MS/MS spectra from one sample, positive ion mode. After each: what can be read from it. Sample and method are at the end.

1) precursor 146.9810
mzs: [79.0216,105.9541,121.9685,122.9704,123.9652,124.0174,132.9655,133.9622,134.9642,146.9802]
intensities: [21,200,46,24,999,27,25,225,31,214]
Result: Likely inorganic or metal-containing ion. Estimated probability 0.80. Eluted at 4.7 min.

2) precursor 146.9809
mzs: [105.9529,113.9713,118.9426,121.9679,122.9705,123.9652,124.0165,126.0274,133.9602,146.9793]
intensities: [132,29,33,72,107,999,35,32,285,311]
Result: Likely inorganic or metal-containing ion. Estimated probability 0.80. Eluted at 4.6 min.

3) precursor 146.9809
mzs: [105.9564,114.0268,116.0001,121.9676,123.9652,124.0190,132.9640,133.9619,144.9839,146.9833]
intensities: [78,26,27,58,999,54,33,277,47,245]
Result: Likely inorganic or metal-containing ion. Estimated probability 0.80. Eluted at 4.7 min.

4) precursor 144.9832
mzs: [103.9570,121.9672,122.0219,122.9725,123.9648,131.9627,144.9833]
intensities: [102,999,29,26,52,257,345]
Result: Reads as chromium adduct ion (CrC2H7NO3+). This scan alone may not settle the call. Estimated probability 0.84. Eluted at 4.9 min.

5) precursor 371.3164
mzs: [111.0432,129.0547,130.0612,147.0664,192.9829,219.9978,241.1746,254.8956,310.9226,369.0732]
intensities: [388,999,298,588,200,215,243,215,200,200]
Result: Tentative composition C22H43O4+. Some main peaks are unassigned, so the spectrum may be mixed. Eluted at 4.8 min.

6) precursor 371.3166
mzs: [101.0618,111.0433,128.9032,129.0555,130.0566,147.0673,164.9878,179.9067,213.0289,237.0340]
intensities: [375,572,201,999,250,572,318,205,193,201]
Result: Tentative composition C22H43O4+. Some main peaks are unassigned, so the spectrum may be mixed. Eluted at 4.8 min.

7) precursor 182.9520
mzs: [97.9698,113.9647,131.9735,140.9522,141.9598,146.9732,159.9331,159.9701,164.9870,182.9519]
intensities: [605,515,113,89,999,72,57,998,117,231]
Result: Likely inorganic or metal-containing ion. Estimated probability 0.80. Eluted at 4.8 min.

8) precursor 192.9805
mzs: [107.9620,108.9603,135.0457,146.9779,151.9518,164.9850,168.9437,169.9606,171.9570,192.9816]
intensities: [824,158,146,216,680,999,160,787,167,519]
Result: Likely inorganic or metal-containing ion. Estimated probability 0.80. Eluted at 4.6 min.

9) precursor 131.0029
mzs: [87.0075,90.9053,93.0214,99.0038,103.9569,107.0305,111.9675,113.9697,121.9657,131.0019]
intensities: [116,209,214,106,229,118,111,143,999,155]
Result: Unknown. Eluted at 4.7 min.

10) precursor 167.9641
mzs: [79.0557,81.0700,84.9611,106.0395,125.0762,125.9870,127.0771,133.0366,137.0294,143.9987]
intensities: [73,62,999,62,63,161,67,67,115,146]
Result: Unassigned. Eluted at 4.7 min.

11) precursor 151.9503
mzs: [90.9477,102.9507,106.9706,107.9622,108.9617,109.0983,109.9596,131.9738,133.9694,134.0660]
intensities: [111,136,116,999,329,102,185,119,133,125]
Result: Likely inorganic or metal-containing ion. Estimated probability 0.65. Eluted at 4.9 min.

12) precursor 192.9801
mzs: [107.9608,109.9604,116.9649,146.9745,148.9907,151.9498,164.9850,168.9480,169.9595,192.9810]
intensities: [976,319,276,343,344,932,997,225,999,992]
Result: Likely inorganic or metal-containing ion. Estimated probability 0.80. Eluted at 4.9 min.

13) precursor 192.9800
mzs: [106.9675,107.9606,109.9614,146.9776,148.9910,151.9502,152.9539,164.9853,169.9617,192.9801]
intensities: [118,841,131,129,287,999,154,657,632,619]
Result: Likely inorganic or metal-containing ion. Estimated probability 0.80. Eluted at 4.7 min.

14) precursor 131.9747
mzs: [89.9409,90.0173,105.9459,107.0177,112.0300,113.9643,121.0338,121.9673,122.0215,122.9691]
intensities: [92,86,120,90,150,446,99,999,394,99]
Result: Likely inorganic or metal-containing ion. This scan alone may not settle the call. Estimated probability 0.78. Eluted at 4.9 min.

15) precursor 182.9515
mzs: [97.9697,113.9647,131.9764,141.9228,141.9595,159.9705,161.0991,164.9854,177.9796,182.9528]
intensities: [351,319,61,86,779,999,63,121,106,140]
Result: Likely inorganic or metal-containing ion. Estimated probability 0.80. Eluted at 4.9 min.

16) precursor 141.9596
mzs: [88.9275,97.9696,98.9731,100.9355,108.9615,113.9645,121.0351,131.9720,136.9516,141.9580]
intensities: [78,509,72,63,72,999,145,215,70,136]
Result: Likely inorganic or metal-containing ion. Estimated probability 0.80. Eluted at 4.7 min.

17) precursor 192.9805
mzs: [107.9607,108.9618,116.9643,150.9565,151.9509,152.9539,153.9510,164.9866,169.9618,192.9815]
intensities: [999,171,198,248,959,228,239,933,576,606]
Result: Likely inorganic or metal-containing ion. Estimated probability 0.80. Eluted at 4.7 min.

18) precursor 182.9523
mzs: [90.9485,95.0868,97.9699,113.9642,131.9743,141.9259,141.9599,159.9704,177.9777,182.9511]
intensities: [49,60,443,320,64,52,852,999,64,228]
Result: Likely inorganic or metal-containing ion. Estimated probability 0.80. Eluted at 4.7 min.

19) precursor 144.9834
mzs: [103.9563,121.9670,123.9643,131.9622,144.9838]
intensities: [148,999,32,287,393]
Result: Reads as chromium adduct ion (CrC2H7NO3+). This scan alone may not settle the call. Estimated probability 0.79. Eluted at 4.9 min.

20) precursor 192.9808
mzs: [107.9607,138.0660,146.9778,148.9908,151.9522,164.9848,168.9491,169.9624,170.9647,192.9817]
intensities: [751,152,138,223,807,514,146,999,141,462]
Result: Likely inorganic or metal-containing ion. Estimated probability 0.80. Eluted at 4.9 min.

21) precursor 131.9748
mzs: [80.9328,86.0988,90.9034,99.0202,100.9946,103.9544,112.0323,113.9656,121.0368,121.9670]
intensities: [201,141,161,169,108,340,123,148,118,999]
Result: Precursor loses H2O to 113.9656. Eluted at 4.8 min.

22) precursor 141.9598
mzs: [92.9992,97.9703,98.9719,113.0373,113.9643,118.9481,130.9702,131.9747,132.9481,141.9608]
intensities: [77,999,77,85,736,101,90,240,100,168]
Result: Likely inorganic or metal-containing ion. Estimated probability 0.80. Eluted at 4.7 min.

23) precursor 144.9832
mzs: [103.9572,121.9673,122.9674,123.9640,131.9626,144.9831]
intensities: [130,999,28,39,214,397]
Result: Reads as chromium adduct ion (CrC2H7NO3+). This scan alone may not settle the call. Estimated probability 0.84. Eluted at 4.8 min.

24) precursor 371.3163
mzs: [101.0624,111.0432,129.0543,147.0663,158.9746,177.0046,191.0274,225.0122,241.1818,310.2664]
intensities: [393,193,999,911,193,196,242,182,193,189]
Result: Tentative composition C22H43O4+. Some main peaks are unassigned, so the spectrum may be mixed. Eluted at 4.9 min.

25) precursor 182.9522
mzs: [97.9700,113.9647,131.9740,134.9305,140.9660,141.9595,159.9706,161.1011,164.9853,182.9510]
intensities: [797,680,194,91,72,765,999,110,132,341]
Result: Likely inorganic or metal-containing ion. Estimated probability 0.80. Eluted at 4.9 min.

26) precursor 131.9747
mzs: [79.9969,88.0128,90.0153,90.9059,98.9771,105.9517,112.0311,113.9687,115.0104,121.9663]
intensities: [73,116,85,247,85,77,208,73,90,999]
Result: Likely inorganic or metal-containing ion. This scan alone may not settle the call. Estimated probability 0.74. Eluted at 4.8 min.

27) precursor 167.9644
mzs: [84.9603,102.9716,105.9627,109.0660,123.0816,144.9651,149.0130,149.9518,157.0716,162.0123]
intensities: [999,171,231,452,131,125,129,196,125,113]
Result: Not annotated. Eluted at 4.7 min.

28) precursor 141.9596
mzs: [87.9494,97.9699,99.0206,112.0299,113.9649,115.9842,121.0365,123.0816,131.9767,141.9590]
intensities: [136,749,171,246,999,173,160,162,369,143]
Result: Tentative composition C4NO3S+. Eluted at 4.8 min.

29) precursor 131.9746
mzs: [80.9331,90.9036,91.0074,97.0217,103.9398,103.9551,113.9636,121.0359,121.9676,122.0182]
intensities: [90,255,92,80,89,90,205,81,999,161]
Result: Likely inorganic or metal-containing ion. This scan alone may not settle the call. Estimated probability 0.78. Eluted at 4.8 min.

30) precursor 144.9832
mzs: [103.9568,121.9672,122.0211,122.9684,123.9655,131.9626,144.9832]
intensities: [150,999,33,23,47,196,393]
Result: Reads as chromium adduct ion (CrC2H7NO3+). This scan alone may not settle the call. Estimated probability 0.84. Eluted at 4.8 min.

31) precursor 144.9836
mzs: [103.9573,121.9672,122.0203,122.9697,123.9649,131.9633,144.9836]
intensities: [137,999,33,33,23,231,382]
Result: Reads as chromium adduct ion (CrC2H7NO3+). Estimated probability 0.86. Eluted at 4.8 min.

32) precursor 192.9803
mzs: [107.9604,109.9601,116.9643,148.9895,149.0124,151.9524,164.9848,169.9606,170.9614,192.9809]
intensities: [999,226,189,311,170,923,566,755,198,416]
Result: Likely inorganic or metal-containing ion. Estimated probability 0.80. Eluted at 4.9 min.

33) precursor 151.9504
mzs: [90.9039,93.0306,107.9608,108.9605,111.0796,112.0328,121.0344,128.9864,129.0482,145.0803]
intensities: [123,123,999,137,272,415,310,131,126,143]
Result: Precursor loses CO2 to 107.9608. Eluted at 4.9 min.

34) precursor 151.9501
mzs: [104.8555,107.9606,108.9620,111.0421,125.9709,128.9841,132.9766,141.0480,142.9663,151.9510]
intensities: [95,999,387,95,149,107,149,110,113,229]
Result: Likely inorganic or metal-containing ion. Estimated probability 0.65. Eluted at 4.9 min.

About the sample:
Instrument: maXis 4G
Run type: blank
Dataset: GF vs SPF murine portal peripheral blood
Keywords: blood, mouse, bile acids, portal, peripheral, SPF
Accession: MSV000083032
